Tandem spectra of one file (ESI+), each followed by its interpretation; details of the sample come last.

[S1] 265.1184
LARGE (> 50 %): 265.119 [precursor]. MEDIUM (15–50 %): 247.142 247.109 229.098 [C13H13N2O2+ (2 H2O lost)] 221.128 [C12H17N2O2+ (CO2 lost)] 219.114 [C12H15N2O2+ (CH2O2 lost)] 191.118 [C11H15N2O+ (C2H2O3 lost)]. SMALL (≤ 15 %): 259.238 237.125 233.129 233.092 [C12H13N2O3+ (CH4O lost)] 205.099 203.119 [C12H15N2O+ (CH2O3 lost)] 201.102 177.092 [C11H13O2+ (C2H4N2O2 lost)] 175.123 [C11H15N2+ (C2H2O4 lost)] 174.115 [C11H14N2+•] 173.109 159.080 [C11H11O+] 152.071 [C8H10NO2+] 145.064 105.070 [C8H9+] 87.982 85.041 84.045 [C4H6NO+] 81.070 [C6H9+] 80.989 69.034 [C4H5O+].
-> Composition C13H17N2O4+; not identified further. RT 1.4 min.

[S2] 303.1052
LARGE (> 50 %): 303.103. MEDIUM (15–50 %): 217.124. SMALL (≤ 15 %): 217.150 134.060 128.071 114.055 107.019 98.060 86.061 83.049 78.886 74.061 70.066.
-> Small ions: 114.055 C5H8NO2+, 98.060 C5H8NO+, 86.061 C4H8NO+, 83.049 C5H7O+, 74.061 C3H8NO+, 70.066 C4H8N+. RT 1.3 min.

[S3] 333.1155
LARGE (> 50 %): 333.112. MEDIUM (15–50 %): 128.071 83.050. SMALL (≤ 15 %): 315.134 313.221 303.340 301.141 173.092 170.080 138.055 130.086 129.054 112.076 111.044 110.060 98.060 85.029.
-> Small ions: 173.092 C7H13N2O3+, 138.055 C7H8NO2+, 130.086 C6H12NO2+, 129.054 C6H9O3+, 128.071 C6H10NO2+, 112.076 C6H10NO+, 111.044 C6H7O2+, 110.060 C6H8NO+, 98.060 C5H8NO+, 85.029 C4H5O2+, 83.050 C5H7O+. Formula candidates: C10H17N6O7+ (score 0.29, explains 79%). RT 1.2 min.

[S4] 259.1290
LARGE (> 50 %): 138.055 [C7H8NO2+] 110.060 [C6H8NO+]. MEDIUM (15–50 %): 199.109 [C9H15N2O3+ (C2H4O2 lost)] 128.071 [C6H10NO2+] 127.087 [C6H11N2O+] 84.045 [C4H6NO+] 82.066 [C5H8N+] 67.055 [C5H7+]. SMALL (≤ 15 %): 241.119 [C11H17N2O4+ (H2O lost)] 213.070 185.095 169.098 [C8H13N2O2+ (C3H6O3 lost)] 152.071 [C8H10NO2+] 151.087 [C8H11N2O+] 137.072 [C7H9N2O+] 116.071 [C5H10NO2+] 115.848 114.054 [C5H8NO2+] 111.045 [C6H7O2+] 111.010 109.076 [C6H9N2+] 95.929 95.050 [C6H7O+] 93.070 [C7H9+] 86.061 [C4H8NO+] 83.050 [C5H7O+] 74.097 [C4H12N+] 69.034 [C4H5O+].
-> C11H19N2O5+; most likely C11H18N2O5 as [M+H]+. No structure assigned. RT 1.4 min.

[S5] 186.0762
LARGE (> 50 %): 186.076 [precursor]. MEDIUM (15–50 %): 168.174 168.102 154.049 [C7H8NO3+ (CH4O lost)] 144.066 [C6H10NO3+ (C2H2O lost)] 138.055 [C7H8NO2+ (CH4O2 lost)] 126.055 [C6H8NO2+ (C2H4O2 lost)] 111.081 [C7H11O+ (CHNO3 lost)] 98.061 [C5H8NO+ (C3H4O3 lost)] 60.045 [C2H6NO+]. SMALL (≤ 15 %): 168.066 [C8H10NO3+ (H2O lost)] 155.070 140.143 137.060 127.039 [C6H7O3+ (C2H5NO lost)] 126.092 114.055 [C5H8NO2+ (C3H4O2 lost)] 113.060 [C6H9O2+ (C2H3NO2 lost)] 112.112 112.039 [C5H6NO2+ (C3H6O2 lost)] 101.060 [C5H9O2+ (C3H3NO2 lost)] 99.044 [C5H7O2+ (C3H5NO2 lost)] 85.065 [C5H9O+] 84.045 [C4H6NO+] 83.049 [C5H7O+] 69.071 [C5H9+] 69.034 [C4H5O+] 55.055 [C4H7+].
-> Composition C8H12NO4+; not identified further. RT 1.8 min.

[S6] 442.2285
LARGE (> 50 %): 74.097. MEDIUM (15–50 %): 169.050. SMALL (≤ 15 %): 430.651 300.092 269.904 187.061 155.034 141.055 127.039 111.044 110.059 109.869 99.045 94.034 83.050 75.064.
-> Formula candidates: C18H36NO11+ (score 0.80, explains 66%). If C18H36NO11+: fragments: 300.092 C9H18NO10+, 187.061 C8H11O5+, 169.050 C8H9O4+, 155.034 C7H7O4+, 141.055 C7H9O3+, 127.039 C6H7O3+, 111.044 C6H7O2+, 99.045 C5H7O2+, 83.050 C5H7O+. RT 2.3 min.

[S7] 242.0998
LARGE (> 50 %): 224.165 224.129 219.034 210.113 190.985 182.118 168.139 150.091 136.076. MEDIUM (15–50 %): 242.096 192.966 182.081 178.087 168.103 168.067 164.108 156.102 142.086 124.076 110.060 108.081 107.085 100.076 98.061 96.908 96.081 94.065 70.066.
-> Composition C9H17NNaO5+; not identified further. Another ion of the same compound would help confirm this. RT 1.4 min.

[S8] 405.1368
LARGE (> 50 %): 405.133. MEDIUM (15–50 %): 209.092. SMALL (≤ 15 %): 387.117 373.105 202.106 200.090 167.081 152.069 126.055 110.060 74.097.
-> Small ions: 110.060 C6H8NO+, 74.097 C4H12N+. RT 1.7 min.

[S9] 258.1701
LARGE (> 50 %): 258.172 [precursor] 184.133 [C10H18NO2+ (C3H6O2 lost)] 152.107 [C9H14NO+]. MEDIUM (15–50 %): 226.144 [C12H20NO3+ (CH4O lost)] 194.117 [C11H16NO2+ (C2H8O2 lost)]. SMALL (≤ 15 %): 226.072 198.149 [C11H20NO2+ (C2H4O2 lost)] 180.102 [C10H14NO2+ (C3H10O2 lost)] 170.118 [C9H16NO2+ (C4H8O2 lost)] 166.122 166.087 140.107 [C8H14NO+] 138.056 [C7H8NO2+] 107.086 [C8H11+] 105.071 [C8H9+] 102.056 [C4H8NO2+] 99.045 [C5H7O2+] 98.060 [C5H8NO+] 97.065 [C6H9O+] 96.909 96.902 96.081 [C6H10N+] 95.086 [C7H11+] 93.071 [C7H9+] 84.081 [C5H10N+] 70.066 [C4H8N+] 69.071 [C5H9+] 57.016.
-> C13H24NO4+; most likely C13H23NO4 as [M+H]+. No structure assigned. Likely class: Carboxylic acids and derivatives. RT 2.2 min.

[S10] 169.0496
LARGE (> 50 %): 169.050 [precursor] 155.034 [C7H7O4+ (CH2 lost)] 141.055 [C7H9O3+ (CO lost)]. MEDIUM (15–50 %): 137.023 [C7H5O3+ (CH4O lost)] 126.031 [C6H6O3+•] 123.081 109.065 109.029 [C6H5O2+ (C2H4O2 lost)] 98.037 81.034 [C5H5O+ (C3H4O3 lost)]. SMALL (≤ 15 %): 151.076 140.983 127.087 127.040 [C6H7O3+ (C2H2O lost)] 125.060 [C7H9O2+ (CO2 lost)] 123.045 [C7H7O2+ (CH2O2 lost)] 117.967 113.061 [C6H9O2+ (C2O2 lost)] 111.045 [C6H7O2+ (C2H2O2 lost)] 111.008 [C5H3O3+ (C3H6O lost)] 95.086 95.050 [C6H7O+ (C2H2O3 lost)] 95.014 [C5H3O2+ (C3H6O2 lost)] 85.029 [C4H5O2+ (C4H4O2 lost)] 81.071 [C6H9+ (C2O4 lost)] 79.055 [C6H7+ (C2H2O4 lost)] 67.019 [C4H3O+] 57.046.
-> C8H9O4+; most likely C8H8O4 as [M+H]+. No structure assigned. RT 2.2 min.
Candidates for C8H8O4 [M+H]+, with the chance of each: 2,6-Dimethoxyquinone, COC1=CC(=O)C=C(OC)C1=O, p=0.30 | 4,5-dimethoxycyclohexa-3,5-diene-1,2-dione, COC1=CC(=O)C(=O)C=C1OC, p=0.16 | 3,5-dimethoxycyclohexa-3,5-diene-1,2-dione, COC1=CC(=O)C(=O)C(OC)=C1, p=0.05 | 2,5-Dimethoxy-1,4-benzoquinone, COC1=CC(=O)C(OC)=CC1=O, p=0.05 | not listed, p=0.44

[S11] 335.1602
LARGE (> 50 %): 335.162 [precursor]. MEDIUM (15–50 %): 317.150 [C17H21N2O4+ (H2O lost)] 303.134 [C16H19N2O4+ (CH4O lost)]. SMALL (≤ 15 %): 317.112 303.098 291.135 [C15H19N2O4+ (C2H4O lost)] 289.156 [C16H21N2O3+ (CH2O2 lost)] 289.118 [C15H17N2O4+ (C2H6O lost)] 275.140 [C15H19N2O3+ (C2H4O2 lost)] 275.103 [C14H15N2O4+ (C3H8O lost)] 271.106 261.124 [C14H17N2O3+ (C3H6O2 lost)] 257.128 [C15H17N2O2+ (C2H6O3 lost)] 243.111 [C11H17NO5+•] 218.838 217.217 201.091 [C13H13O2+] 187.075 [C12H11O2+] 164.071 [C9H10NO2+] 163.075 [C10H11O2+] 149.060 [C9H9O2+] 147.080 [C10H11O+] 139.076 [C8H11O2+] 135.044 [C8H7O2+] 124.076 [C7H10NO+] 110.060 [C6H8NO+] 85.029 [C4H5O2+] 74.097 [C4H12N+].
-> C17H23N2O5+; most likely C17H22N2O5 as [M+H]+. No structure assigned. This scan alone may not settle the call. RT 2.1 min.

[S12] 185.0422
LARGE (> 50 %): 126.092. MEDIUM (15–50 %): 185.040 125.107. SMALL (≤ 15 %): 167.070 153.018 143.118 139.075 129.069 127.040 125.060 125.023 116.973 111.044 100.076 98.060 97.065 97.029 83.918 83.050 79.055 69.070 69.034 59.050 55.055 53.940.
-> Tentative composition C6H10NaO5+. The call may need more than this one scan. Some main peaks are unassigned, so the spectrum may be mixed. RT 1.5 min.

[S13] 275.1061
LARGE (> 50 %): 172.043 [C7H10NO2S+]. MEDIUM (15–50 %): 275.104 [precursor] 176.092 [C7H14NO4+ (C4H5NS lost)] 101.042 [C5H9S+]. SMALL (≤ 15 %): 258.078 257.163 257.128 243.113 228.870 219.777 215.120 144.066 [C6H10NO3+] 140.070 [C7H10NO2+] 139.040 138.055 [C7H8NO2+] 127.022 [C6H7OS+] 116.071 [C5H10NO2+] 115.040 [C5H7O3+] 110.061 [C6H8NO+] 98.060 [C5H8NO+] 86.097 [C5H12N+] 86.061 84.045 [C4H6NO+] 83.050 [C5H7O+] 72.081 [C4H10N+] 69.071 [C5H9+] 69.034 67.055 [C5H7+].
-> Tentative composition C11H19N2O4S+. RT 1.6 min.

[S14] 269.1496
LARGE (> 50 %): 269.151 [precursor] 142.086 [C7H12NO2+]. MEDIUM (15–50 %): 251.140 [C13H19N2O3+ (H2O lost)] 216.992 209.130 195.113 [C10H15N2O2+ (C3H6O2 lost)] 82.066 [C5H8N+]. SMALL (≤ 15 %): 252.122 251.107 237.123 [C12H17N2O3+ (CH4O lost)] 237.089 223.109 [C11H15N2O3+ (C2H6O lost)] 205.086 [C12H13O3+ (CH8N2O lost)] 165.091 [C10H13O2+] 163.111 [C11H15O+] 163.075 [C10H11O2+] 151.076 [C9H11O2+] 149.060 [C9H9O2+] 137.060 [C8H9O2+] 135.080 [C9H11O+] 135.045 [C8H7O2+] 121.102 [C9H13+] 121.065 [C8H9O+] 119.086 [C9H11+] 109.065 [C7H9O+] 95.086 [C7H11+] 84.081 [C5H10N+] 69.071 [C5H9+].
-> C13H21N2O4+; most likely C13H20N2O4 as [M+H]+. No structure assigned. RT 2.2 min.

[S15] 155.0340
LARGE (> 50 %): 95.013 [C5H3O2+ (C2H4O2 lost)]. MEDIUM (15–50 %): 155.034 [precursor] 131.974 127.039 [C6H7O3+ (CO lost)] 123.008 113.964 99.045 [C5H7O2+ (C2O2 lost)] 95.050 90.948 72.938 71.050 [C4H7O+ (C3O3 lost)]. SMALL (≤ 15 %): 149.962 137.060 131.952 127.076 123.044 113.071 113.060 111.044 [C6H7O2+ (CO2 lost)] 109.101 109.065 109.029 [C6H5O2+ (CH2O2 lost)] 95.086 85.946 81.070 81.034 [C5H5O+ (C2H2O3 lost)] 67.055 [C5H7+ (C2O4 lost)] 55.935.
-> C7H7O4+; most likely C7H6O4 as [M+H]+. No structure assigned. RT 1.3 min.

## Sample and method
Source given for the study: environmental samples
Acquired on: Q Exactive HF
Preparation in this study: Seawater extracted on PPL solid phase cartridges; algal tissue extracts; LC-MS/MS on Q Exactive HF.
Study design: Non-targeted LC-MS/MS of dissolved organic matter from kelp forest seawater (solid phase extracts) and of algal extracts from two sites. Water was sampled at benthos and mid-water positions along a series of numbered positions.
Run details: water position: Mid_water; material: seawater dissolved organic matter; setting: kelp forest site 1; extract: PPL solid phase extraction
Study: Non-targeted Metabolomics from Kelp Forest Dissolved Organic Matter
